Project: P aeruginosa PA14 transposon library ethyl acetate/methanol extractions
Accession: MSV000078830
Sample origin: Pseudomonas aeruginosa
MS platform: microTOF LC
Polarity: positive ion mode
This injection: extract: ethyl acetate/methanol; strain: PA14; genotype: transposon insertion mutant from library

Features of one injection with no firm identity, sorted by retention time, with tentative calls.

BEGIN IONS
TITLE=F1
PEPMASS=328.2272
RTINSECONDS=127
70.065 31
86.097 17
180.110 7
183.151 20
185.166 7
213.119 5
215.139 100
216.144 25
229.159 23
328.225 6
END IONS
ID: [M+H]+ of C16H29N3O4; a weak lead is CCC(C)C(NC(=O)C1CCCN1C(=O)C(N)C(C)C)C(=O)O or something close to it.
Assigned peaks: 70.065 C4H8N+; 86.097 C5H12N+; 183.151 C10H19N2O+; 185.166 C10H21N2O+; 215.139 C10H19N2O3+; 328.225 C16H30N3O4+ (precursor)
Candidates for C16H29N3O4 [M+H]+, with the chance of each: 30% Ile-Pro-Val, CCC(C)C(N)C(=O)N1CCCC1C(=O)NC(C(=O)O)C(C)C; 11% Diprotin B, CC(C)CC(NC(=O)C1CCCN1C(=O)C(N)C(C)C)C(=O)O; 7% Leu-Pro-Val, CC(C)CC(N)C(=O)N1CCCC1C(=O)NC(C(=O)O)C(C)C; 5% CCC(C)C(NC(=O)C1CCCN1C(=O)C(N)C(C)C)C(=O)O; 47% something else

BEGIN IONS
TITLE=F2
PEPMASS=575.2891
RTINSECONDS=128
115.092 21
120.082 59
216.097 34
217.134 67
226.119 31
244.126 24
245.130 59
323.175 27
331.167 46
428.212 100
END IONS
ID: [M+H]+ of C27H38N6O8; a weak lead is NC(=O)CCC(NC(=O)C1CCCN1C(=O)C1CCCN1C(=O)C(N)Cc1ccccc1)C(=O)NC(CO)C(=O)O or something close to it. This scan alone may not settle the call.
Assigned peaks: 120.082 C8H10N+; 216.097 C8H14N3O4+; 217.134 C13H17N2O+; 226.119 C10H16N3O3+; 244.126 C5H18N5O6+; 323.175 C20H23N2O2+
Candidates for C27H38N6O8 [M+H]+, with the chance of each: 53% NC(=O)CCC(NC(=O)C1CCCN1C(=O)C1CCCN1C(=O)C(N)Cc1ccccc1)C(=O)NC(CO)C(=O)O; 47% something else

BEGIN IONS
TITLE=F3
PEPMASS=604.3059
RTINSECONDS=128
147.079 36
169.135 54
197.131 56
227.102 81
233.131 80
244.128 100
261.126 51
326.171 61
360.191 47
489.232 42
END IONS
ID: [M+H]+ of C29H41N5O9; probably beta-casochemotide-1, CC(C)C(NC(=O)C1CCCN1C(=O)C(N)Cc1ccc(O)cc1)C(=O)NC(CCC(=O)O)C(=O)N1CCCC1C(=O)O or a near isomer. Class: Polypeptides.
Assigned peaks: 169.135 C9H17N2O+; 197.131 C15H17+; 227.102 C10H15N2O4+; 233.131 C18H17+; 244.128 C10H18N3O4+; 489.232 C24H33N4O7+
Candidates for C29H41N5O9 [M+H]+, with the chance of each: 71% beta-casochemotide-1, CC(C)C(NC(=O)C1CCCN1C(=O)C(N)Cc1ccc(O)cc1)C(=O)NC(CCC(=O)O)C(=O)N1CCCC1C(=O)O; 29% something else

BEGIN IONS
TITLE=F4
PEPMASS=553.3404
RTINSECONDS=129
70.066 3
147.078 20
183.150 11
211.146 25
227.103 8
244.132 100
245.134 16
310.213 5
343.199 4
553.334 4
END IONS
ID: [M+H]+ of C26H44N6O7; a weak lead is CC(C)CC(N)C(=O)N1CCCC1C(=O)NC(C(=O)N1CCCC1C(=O)NC(CCC(N)=O)C(=O)O)C(C)C or something close to it.
Assigned peaks: 147.078 C5H11N2O3+; 183.150 C10H19N2O+; 553.334 C26H45N6O7+ (precursor)
Candidates for C26H44N6O7 [M+H]+, with the chance of each: 54% CC(C)CC(N)C(=O)N1CCCC1C(=O)NC(C(=O)N1CCCC1C(=O)NC(CCC(N)=O)C(=O)O)C(C)C; 7% CCC(C)C(N)C(=O)N1CCCC1C(=O)NC(C(=O)N1CCCC1C(=O)NC(CCC(N)=O)C(=O)O)C(C)C (in silico); 39% something else

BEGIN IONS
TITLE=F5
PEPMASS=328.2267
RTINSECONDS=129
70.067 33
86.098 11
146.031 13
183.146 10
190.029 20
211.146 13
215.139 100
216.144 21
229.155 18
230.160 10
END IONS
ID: Ion C16H30N3O4+, likely [M+H]+ of C16H29N3O4; structure open. This scan alone may not settle the call.
Assigned peaks: 211.146 C11H19N2O2+; 215.139 C10H19N2O3+; 229.155 C11H21N2O3+ (C5H9NO lost)
Candidates for C16H29N3O4 [M+H]+, with the chance of each: 17% Ile-Pro-Val, CCC(C)C(N)C(=O)N1CCCC1C(=O)NC(C(=O)O)C(C)C; 9% Leu-Pro-Val, CC(C)CC(N)C(=O)N1CCCC1C(=O)NC(C(=O)O)C(C)C; 74% something else

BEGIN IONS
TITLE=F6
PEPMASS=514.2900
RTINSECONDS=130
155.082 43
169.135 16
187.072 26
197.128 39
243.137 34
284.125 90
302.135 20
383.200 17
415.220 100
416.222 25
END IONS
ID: Ion C23H40N5O8+, likely [M+H]+ of C23H39N5O8; structure open. This scan alone may not settle the call.
Assigned peaks: 155.082 C7H11N2O2+; 169.135 C9H17N2O+; 187.072 C7H11N2O4+; 197.128 C10H17N2O2+; 243.137 C16H19O2+; 284.125 C12H18N3O5+; 302.135 C12H20N3O6+; 415.220 C18H31N4O7+ (C5H9NO lost)

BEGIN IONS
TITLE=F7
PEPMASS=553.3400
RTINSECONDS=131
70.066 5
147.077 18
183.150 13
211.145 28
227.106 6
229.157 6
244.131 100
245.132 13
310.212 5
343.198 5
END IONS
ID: [M+H]+ of C26H44N6O7; a weak lead is CC(C)CC(N)C(=O)N1CCCC1C(=O)NC(C(=O)N1CCCC1C(=O)NC(CCC(N)=O)C(=O)O)C(C)C or something close to it.
Assigned peaks: 70.066 C4H8N+; 147.077 C5H11N2O3+; 183.150 C10H19N2O+; 211.145 C11H19N2O2+
Candidates for C26H44N6O7 [M+H]+, with the chance of each: 54% CC(C)CC(N)C(=O)N1CCCC1C(=O)NC(C(=O)N1CCCC1C(=O)NC(CCC(N)=O)C(=O)O)C(C)C; 7% CCC(C)C(N)C(=O)N1CCCC1C(=O)NC(C(=O)N1CCCC1C(=O)NC(CCC(N)=O)C(=O)O)C(C)C (in silico); 39% something else

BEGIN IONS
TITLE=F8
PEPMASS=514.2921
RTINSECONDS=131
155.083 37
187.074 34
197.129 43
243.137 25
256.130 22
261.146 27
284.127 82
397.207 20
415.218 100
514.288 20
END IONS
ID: Ion C23H40N5O8+, likely [M+H]+ of C23H39N5O8; structure open. This scan alone may not settle the call.
Assigned peaks: 155.083 C7H11N2O2+; 197.129 C10H17N2O2+; 243.137 C16H19O2+; 284.127 C12H18N3O5+; 397.207 C18H29N4O6+; 415.218 C18H31N4O7+ (C5H9NO lost); 514.288 C23H40N5O8+ (precursor)

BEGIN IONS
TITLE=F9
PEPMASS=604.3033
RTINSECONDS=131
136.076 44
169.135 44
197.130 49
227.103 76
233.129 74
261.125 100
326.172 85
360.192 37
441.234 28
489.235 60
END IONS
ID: [M+H]+ of C29H41N5O9; probably beta-casochemotide-1, CC(C)C(NC(=O)C1CCCN1C(=O)C(N)Cc1ccc(O)cc1)C(=O)NC(CCC(=O)O)C(=O)N1CCCC1C(=O)O or a near isomer. Class: Polypeptides.
Assigned peaks: 136.076 C8H10NO+; 169.135 C9H17N2O+; 227.103 C10H15N2O4+; 233.129 C13H17N2O2+; 489.235 C24H33N4O7+
Candidates for C29H41N5O9 [M+H]+, with the chance of each: 74% beta-casochemotide-1, CC(C)C(NC(=O)C1CCCN1C(=O)C(N)Cc1ccc(O)cc1)C(=O)NC(CCC(=O)O)C(=O)N1CCCC1C(=O)O; 26% something else

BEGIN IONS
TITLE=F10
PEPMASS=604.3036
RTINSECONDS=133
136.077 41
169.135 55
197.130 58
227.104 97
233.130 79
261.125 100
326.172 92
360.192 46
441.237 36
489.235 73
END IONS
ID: [M+H]+ of C29H41N5O9; probably beta-casochemotide-1, CC(C)C(NC(=O)C1CCCN1C(=O)C(N)Cc1ccc(O)cc1)C(=O)NC(CCC(=O)O)C(=O)N1CCCC1C(=O)O or a near isomer. Class: Polypeptides.
Assigned peaks: 136.077 C8H10NO+; 169.135 C9H17N2O+; 197.130 C10H17N2O2+; 227.104 C10H15N2O4+; 233.130 C13H17N2O2+; 489.235 C24H33N4O7+
Candidates for C29H41N5O9 [M+H]+, with the chance of each: 74% beta-casochemotide-1, CC(C)C(NC(=O)C1CCCN1C(=O)C(N)Cc1ccc(O)cc1)C(=O)NC(CCC(=O)O)C(=O)N1CCCC1C(=O)O; 26% something else

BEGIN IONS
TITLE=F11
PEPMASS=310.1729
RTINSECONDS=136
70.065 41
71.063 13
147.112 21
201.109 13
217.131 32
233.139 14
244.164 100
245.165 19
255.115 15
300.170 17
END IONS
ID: Ion formula probably C19H21FN3+. This scan alone may not settle the call. Some main peaks are unassigned, so the spectrum may be mixed.

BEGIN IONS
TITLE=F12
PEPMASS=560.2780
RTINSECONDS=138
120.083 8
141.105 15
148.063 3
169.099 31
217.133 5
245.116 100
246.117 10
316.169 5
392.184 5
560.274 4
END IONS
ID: [M+H]+ of C27H37N5O8; probably CC(N)C(=O)N1CCCC1C(=O)NC(Cc1ccccc1)C(=O)N1CCCC1C(=O)NC(CCC(=O)O)C(=O)O or a near isomer.
Assigned peaks: 169.099 C13H13+; 217.133 C13H17N2O+; 560.274 C27H38N5O8+ (precursor)
Candidates for C27H37N5O8 [M+H]+, with the chance of each: 76% CC(N)C(=O)N1CCCC1C(=O)NC(Cc1ccccc1)C(=O)N1CCCC1C(=O)NC(CCC(=O)O)C(=O)O; 24% something else

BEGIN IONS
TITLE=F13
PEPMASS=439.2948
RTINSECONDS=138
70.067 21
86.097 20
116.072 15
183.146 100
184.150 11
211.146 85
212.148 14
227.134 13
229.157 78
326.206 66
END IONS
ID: Ion C22H39N4O5+, likely [M+H]+ of C22H38N4O5; structure open. Class: Polypeptides. This scan alone may not settle the call.
Assigned peaks: 70.067 C4H8N+; 86.097 C5H12N+; 116.072 C5H10NO2+; 227.134 C6H19N4O5+; 326.206 C16H28N3O4+
Candidates for C22H38N4O5 [M+H]+, with the chance of each: 6% CCC(C)C(N)C(=O)N1CCCC1C(=O)NC(CC(C)C)C(=O)N1CCCC1C(=O)O (in silico); 5% CC(C)CC(N)C(=O)N1CCCC1C(=O)NC(CC(C)C)C(=O)N1CCCC1C(=O)O (in silico); 3% CCC(C)C(NC(=O)C1CCCN1C(=O)C(N)CC(C)C)C(=O)N1CCCC1C(=O)O (in silico); 86% something else

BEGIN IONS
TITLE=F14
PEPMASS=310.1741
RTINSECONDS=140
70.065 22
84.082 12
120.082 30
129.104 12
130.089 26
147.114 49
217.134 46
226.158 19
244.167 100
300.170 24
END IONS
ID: Ion formula probably C19H21FN3+. This scan alone may not settle the call. Some main peaks are unassigned, so the spectrum may be mixed.

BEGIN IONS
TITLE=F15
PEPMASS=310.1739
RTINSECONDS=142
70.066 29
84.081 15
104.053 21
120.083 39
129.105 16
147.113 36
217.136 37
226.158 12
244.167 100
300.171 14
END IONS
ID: Ion formula probably C19H21FN3+. This scan alone may not settle the call. Some main peaks are unassigned, so the spectrum may be mixed.

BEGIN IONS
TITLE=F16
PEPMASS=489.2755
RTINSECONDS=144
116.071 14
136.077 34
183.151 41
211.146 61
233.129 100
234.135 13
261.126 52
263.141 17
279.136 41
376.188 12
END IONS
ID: [M+H]+ of C25H36N4O6; a weak lead is CC(C)CC(N)C(=O)N1CCCC1C(=O)NC(Cc1ccc(O)cc1)C(=O)N1CCCC1C(=O)O or something close to it. Class: Polypeptides.
Assigned peaks: 116.071 C5H10NO2+; 136.077 C8H10NO+; 183.151 C10H19N2O+; 233.129 C13H17N2O2+
Candidates for C25H36N4O6 [M+H]+, with the chance of each: 34% CC(C)CC(N)C(=O)N1CCCC1C(=O)NC(Cc1ccc(O)cc1)C(=O)N1CCCC1C(=O)O; 6% CCC(C)C(N)C(=O)N1CCCC1C(=O)NC(Cc1ccc(O)cc1)C(=O)N1CCCC1C(=O)O (in silico); 60% something else

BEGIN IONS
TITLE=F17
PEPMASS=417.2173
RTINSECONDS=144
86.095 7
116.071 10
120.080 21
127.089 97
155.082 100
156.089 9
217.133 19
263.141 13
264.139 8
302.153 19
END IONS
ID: Ion formula probably C21H29N4O5+. This scan alone may not settle the call.
Assigned peaks: 86.095 C5H12N+; 116.071 C5H10NO2+; 120.080 C8H10N+; 155.082 C7H11N2O2+; 217.133 C13H17N2O+; 264.139 C18H18NO+
Candidates for C21H28N4O5 [M+H]+, with the chance of each: 20% NC(Cc1ccccc1)C(=O)N1CCCC1C(=O)NCC(=O)N1CCCC1C(=O)O; 4% NCC(=O)N1CCCC1C(=O)NC(Cc1ccccc1)C(=O)N1CCCC1C(=O)O (in silico); 76% something else

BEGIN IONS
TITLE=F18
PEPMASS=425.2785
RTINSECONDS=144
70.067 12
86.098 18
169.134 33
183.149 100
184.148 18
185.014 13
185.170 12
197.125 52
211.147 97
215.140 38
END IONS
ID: Ion C21H37N4O5+, likely [M+H]+ of C21H36N4O5; structure open. This scan alone may not settle the call.
Assigned peaks: 86.098 C5H12N+; 169.134 C9H17N2O+; 183.149 C10H19N2O+; 197.125 C5H17N4O4+; 211.147 C16H19+; 215.140 C10H19N2O3+
Candidates for C21H36N4O5 [M+H]+, with the chance of each: 13% CC(C)CC(N)C(=O)N1CCCC1C(=O)NC(C(=O)N1CCCC1C(=O)O)C(C)C (in silico); 4% CCC(C)C(N)C(=O)N1CCCC1C(=O)NC(C(=O)N1CCCC1C(=O)O)C(C)C (in silico); 83% something else

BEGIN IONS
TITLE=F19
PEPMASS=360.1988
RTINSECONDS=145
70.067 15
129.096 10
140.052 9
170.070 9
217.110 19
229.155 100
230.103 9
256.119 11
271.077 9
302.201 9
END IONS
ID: Ion formula probably C16H30N3O4S+. This scan alone may not settle the call.
Assigned peaks: 140.052 C7H10NS+; 170.070 C10H8N3+; 229.155 C11H21N2O3+
Candidates for C16H29N3O4S [M+H]+, with the chance of each: 24% Met-Pro-Ile, CCC(C)C(NC(=O)C1CCCN1C(=O)C(N)CCSC)C(=O)O; 7% Met-Pro-Leu, CSCCC(N)C(=O)N1CCCC1C(=O)NC(CC(C)C)C(=O)O; 4% CSCCC(N)C(=O)N1CCC(C(=O)NC(C(=O)O)C(C)C)CC1; 65% something else

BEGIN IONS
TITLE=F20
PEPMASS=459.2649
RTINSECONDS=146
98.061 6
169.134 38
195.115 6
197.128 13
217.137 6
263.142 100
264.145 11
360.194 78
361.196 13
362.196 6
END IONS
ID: Ion formula probably C24H35N4O5+. This scan alone may not settle the call.
Assigned peaks: 98.061 C5H8NO+; 169.134 C9H17N2O+; 197.128 C10H17N2O2+; 360.194 C19H26N3O4+ (C5H9NO lost)

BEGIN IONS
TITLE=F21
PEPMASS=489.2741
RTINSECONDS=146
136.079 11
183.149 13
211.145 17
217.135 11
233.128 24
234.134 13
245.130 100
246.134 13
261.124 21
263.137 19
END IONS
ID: [M+H]+ of C25H36N4O6; a weak lead is CC(C)CC(N)C(=O)N1CCCC1C(=O)NC(Cc1ccc(O)cc1)C(=O)N1CCCC1C(=O)O or something close to it. Class: Polypeptides. This scan alone may not settle the call.
Assigned peaks: 183.149 C10H19N2O+; 211.145 C11H19N2O2+; 217.135 C13H17N2O+; 233.128 C13H17N2O2+; 234.134 C10H20NO5+
Candidates for C25H36N4O6 [M+H]+, with the chance of each: 30% CC(C)CC(N)C(=O)N1CCCC1C(=O)NC(Cc1ccc(O)cc1)C(=O)N1CCCC1C(=O)O; 5% CCC(C)C(N)C(=O)N1CCCC1C(=O)NC(Cc1ccc(O)cc1)C(=O)N1CCCC1C(=O)O (in silico); 65% something else

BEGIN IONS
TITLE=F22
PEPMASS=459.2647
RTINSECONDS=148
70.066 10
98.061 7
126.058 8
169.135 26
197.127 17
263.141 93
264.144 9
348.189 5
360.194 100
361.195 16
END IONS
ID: Ion formula probably C24H35N4O5+. This scan alone may not settle the call.
Assigned peaks: 70.066 C4H8N+; 98.061 C5H8NO+; 169.135 C9H17N2O+; 197.127 C10H17N2O2+; 348.189 C18H26N3O4+; 360.194 C19H26N3O4+ (C5H9NO lost)

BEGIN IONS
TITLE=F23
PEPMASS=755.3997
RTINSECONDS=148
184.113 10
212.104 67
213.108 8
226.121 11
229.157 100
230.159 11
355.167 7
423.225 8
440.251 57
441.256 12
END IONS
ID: Ion C33H55N8O12+, likely [M+H]+ of C33H54N8O12; structure open. This scan alone may not settle the call.
Assigned peaks: 184.113 C13H14N+; 212.104 C9H14N3O3+

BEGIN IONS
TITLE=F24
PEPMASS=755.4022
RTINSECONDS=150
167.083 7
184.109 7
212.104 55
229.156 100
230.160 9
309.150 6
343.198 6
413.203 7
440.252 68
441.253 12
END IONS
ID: Ion C33H55N8O12+, likely [M+H]+ of C33H54N8O12; structure open. This scan alone may not settle the call.
Assigned peaks: 167.083 C8H11N2O2+; 184.109 C8H14N3O2+

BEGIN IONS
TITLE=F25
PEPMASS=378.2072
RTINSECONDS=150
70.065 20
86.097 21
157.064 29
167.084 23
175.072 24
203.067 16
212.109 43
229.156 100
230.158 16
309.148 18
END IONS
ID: Ion formula probably C16H32N3O5S+. Another ion of the same compound would help confirm this.
Assigned peaks: 70.065 C4H8N+; 86.097 C5H12N+; 175.072 C6H11N2O4+; 203.067 C7H11N2O5+; 229.156 C11H21N2O3+; 309.148 C12H25N2O5S+ (C4H7N lost)

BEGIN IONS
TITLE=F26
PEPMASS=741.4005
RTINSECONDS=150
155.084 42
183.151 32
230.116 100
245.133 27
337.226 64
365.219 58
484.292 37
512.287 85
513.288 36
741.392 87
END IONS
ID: [M+H]+ of C36H52N8O9; a weak lead is CCC(C)C(NC(=O)C1CCCN1C(=O)CNC(=O)C1CCCN1C(=O)C(N)Cc1ccccc1)C(=O)N1CCCC1C(=O)NC(CC(N)=O)C(=O)O or something close to it.
Assigned peaks: 155.084 C12H11+; 183.151 C10H19N2O+; 741.392 C36H53N8O9+ (precursor)
Candidates for C36H52N8O9 [M+H]+, with the chance of each: 63% CCC(C)C(NC(=O)C1CCCN1C(=O)CNC(=O)C1CCCN1C(=O)C(N)Cc1ccccc1)C(=O)N1CCCC1C(=O)NC(CC(N)=O)C(=O)O; 3% CC(C)CC(NC(=O)C1CCCN1C(=O)CNC(=O)C1CCCN1C(=O)C(N)Cc1ccccc1)C(=O)N1CCCC1C(=O)NC(CC(N)=O)C(=O)O (in silico); 34% something else

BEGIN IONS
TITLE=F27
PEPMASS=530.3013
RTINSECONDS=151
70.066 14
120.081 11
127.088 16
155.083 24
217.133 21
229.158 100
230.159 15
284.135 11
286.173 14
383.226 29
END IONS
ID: [M+H]+ of C27H39N5O6; a weak lead is CCC(C)C(NC(=O)C1CCCN1C(=O)CNC(=O)C1CCCN1C(=O)C(N)Cc1ccccc1)C(=O)O or something close to it.
Assigned peaks: 70.066 C4H8N+; 120.081 C8H10N+; 127.088 C6H11N2O+; 155.083 C7H11N2O2+; 217.133 C13H17N2O+; 229.158 C16H21O+; 284.135 C11H18N5O4+
Candidates for C27H39N5O6 [M+H]+, with the chance of each: 36% CCC(C)C(NC(=O)C1CCCN1C(=O)CNC(=O)C1CCCN1C(=O)C(N)Cc1ccccc1)C(=O)O; 8% CC(C)CC(NC(=O)C1CCCN1C(=O)CNC(=O)C1CCCN1C(=O)C(N)Cc1ccccc1)C(=O)O (in silico); 4% CCC(C)C(NC(=O)C1CCCN1C(=O)C(Cc1ccccc1)NC(=O)C1CCCN1C(=O)CN)C(=O)O; 52% something else

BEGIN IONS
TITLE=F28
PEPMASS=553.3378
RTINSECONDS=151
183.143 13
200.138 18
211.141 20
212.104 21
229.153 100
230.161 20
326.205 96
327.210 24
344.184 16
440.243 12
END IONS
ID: [M+H]+ of C26H44N6O7; a weak lead is CCC(C)C(NC(=O)C(N)CC(N)=O)C(=O)N1CCCC1C(=O)N1CCCC1C(=O)NC(CC(C)C)C(=O)O or something close to it. Class: Polypeptides. This scan alone may not settle the call.
Assigned peaks: 211.141 C6H19N4O4+; 212.104 C9H14N3O3+; 229.153 C11H21N2O3+; 230.161 C9H20N5O2+
Candidates for C26H44N6O7 [M+H]+, with the chance of each: 28% CCC(C)C(NC(=O)C(N)CC(N)=O)C(=O)N1CCCC1C(=O)N1CCCC1C(=O)NC(CC(C)C)C(=O)O; 8% CCC(C)C(NC(=O)C1CCCN1C(=O)C1CCCN1C(=O)C(NC(=O)C(N)CC(N)=O)C(C)CC)C(=O)O (in silico); 64% something else

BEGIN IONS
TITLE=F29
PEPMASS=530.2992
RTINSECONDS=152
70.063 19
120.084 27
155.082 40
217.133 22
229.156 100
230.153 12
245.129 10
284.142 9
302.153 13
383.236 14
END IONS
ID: [M+H]+ of C27H39N5O6; a weak lead is CCC(C)C(NC(=O)C1CCCN1C(=O)CNC(=O)C1CCCN1C(=O)C(N)Cc1ccccc1)C(=O)O or something close to it.
Assigned peaks: 155.082 C7H11N2O2+; 217.133 C13H17N2O+; 229.156 C11H21N2O3+; 230.153 C15H20NO+; 245.129 C14H17N2O2+; 302.153 C16H20N3O3+
Candidates for C27H39N5O6 [M+H]+, with the chance of each: 36% CCC(C)C(NC(=O)C1CCCN1C(=O)CNC(=O)C1CCCN1C(=O)C(N)Cc1ccccc1)C(=O)O; 8% CC(C)CC(NC(=O)C1CCCN1C(=O)CNC(=O)C1CCCN1C(=O)C(N)Cc1ccccc1)C(=O)O (in silico); 4% CCC(C)C(NC(=O)C1CCCN1C(=O)C(Cc1ccccc1)NC(=O)C1CCCN1C(=O)CN)C(=O)O; 52% something else

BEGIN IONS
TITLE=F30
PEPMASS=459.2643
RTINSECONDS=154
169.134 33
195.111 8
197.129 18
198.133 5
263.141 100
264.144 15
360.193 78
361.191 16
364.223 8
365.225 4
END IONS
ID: Ion formula probably C24H35N4O5+. This scan alone may not settle the call.
Assigned peaks: 169.134 C9H17N2O+; 195.111 C10H15N2O2+; 197.129 C10H17N2O2+; 360.193 C19H26N3O4+ (C5H9NO lost); 364.223 C19H30N3O4+ (C5H5NO lost)
Candidates for C24H34N4O5 [M+H]+, with the chance of each: 7% CC(C)C(N)C(=O)N1CCCC1C(=O)N1CCCC1C(=O)NC(Cc1ccccc1)C(=O)O (in silico); 3% CC(C)C(NC(=O)C1CCCN1)C(=O)N1CCCC1C(=O)NC(Cc1ccccc1)C(=O)O (in silico); 90% something else
